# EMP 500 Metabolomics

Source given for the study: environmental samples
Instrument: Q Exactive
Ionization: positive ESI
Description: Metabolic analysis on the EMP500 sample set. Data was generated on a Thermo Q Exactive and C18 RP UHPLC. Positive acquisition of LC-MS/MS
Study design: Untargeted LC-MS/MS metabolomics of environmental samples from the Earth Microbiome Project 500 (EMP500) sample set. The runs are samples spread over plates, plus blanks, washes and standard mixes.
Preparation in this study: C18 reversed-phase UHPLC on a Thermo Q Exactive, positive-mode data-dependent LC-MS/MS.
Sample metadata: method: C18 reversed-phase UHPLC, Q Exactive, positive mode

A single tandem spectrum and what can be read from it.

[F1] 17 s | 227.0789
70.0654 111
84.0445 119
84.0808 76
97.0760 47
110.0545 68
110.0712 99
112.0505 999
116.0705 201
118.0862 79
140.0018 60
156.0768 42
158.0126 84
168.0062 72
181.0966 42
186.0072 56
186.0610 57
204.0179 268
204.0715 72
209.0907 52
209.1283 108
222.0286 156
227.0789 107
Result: Tentative composition C8H16KN2O3+. Another ion of the same compound would help confirm this.
